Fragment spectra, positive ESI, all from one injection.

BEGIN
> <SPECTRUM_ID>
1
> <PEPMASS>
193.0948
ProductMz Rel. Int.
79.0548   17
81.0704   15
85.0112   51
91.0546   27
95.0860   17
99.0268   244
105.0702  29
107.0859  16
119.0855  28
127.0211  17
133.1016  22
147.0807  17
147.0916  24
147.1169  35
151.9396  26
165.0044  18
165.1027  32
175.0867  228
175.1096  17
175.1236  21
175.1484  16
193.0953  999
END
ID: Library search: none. No confident formula. Fragments with one fitting formula: 95.0860 C7H11+, 81.0704 C6H9+, 79.0548 C6H7+. RT = 5.5 min

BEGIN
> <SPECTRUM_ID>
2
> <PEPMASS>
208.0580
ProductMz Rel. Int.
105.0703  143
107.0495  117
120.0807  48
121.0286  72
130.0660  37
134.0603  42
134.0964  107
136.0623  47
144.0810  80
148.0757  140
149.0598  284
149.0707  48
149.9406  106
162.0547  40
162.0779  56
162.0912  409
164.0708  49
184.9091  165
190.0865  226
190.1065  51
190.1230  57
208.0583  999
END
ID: The ion is C8H11NNaO4+. Another ion of the same compound would help confirm this. RT = 5.6 min

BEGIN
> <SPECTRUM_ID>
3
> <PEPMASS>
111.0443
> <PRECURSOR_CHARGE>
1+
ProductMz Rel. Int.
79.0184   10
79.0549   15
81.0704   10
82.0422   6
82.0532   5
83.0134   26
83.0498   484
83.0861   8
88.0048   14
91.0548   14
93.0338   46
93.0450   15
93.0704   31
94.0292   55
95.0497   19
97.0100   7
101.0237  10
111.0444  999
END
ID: Ion C6H7O2+, likely [M+H]+ of C6H6O2; structure open. Estimated probability 0.80. RT = 5.8 min.
Possible structures for C6H6O2 [M+H]+ (probability): Hydroquinone, Oc1ccc(O)cc1 (9%) | Resorcinol, Oc1cccc(O)c1 (6%) | Catechol, Oc1ccccc1O (6%) | 5-Methylfurfural, Cc1ccc(C=O)o1 (4%) | none of these (75%)
Peak formulas, by exact mass: 83.0134 = C4H3O2+ loss of C2H4 | 83.0498 = C5H7O+ loss of CO | 93.0338 = C6H5O+ loss of H2O | 111.0444 = C6H7O2+ (precursor)

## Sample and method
Organism or sample type: Streptomyces scabies
MS platform: Q Exactive
Extract: methanol
Medium: MYM
Genotype: wild type
Study: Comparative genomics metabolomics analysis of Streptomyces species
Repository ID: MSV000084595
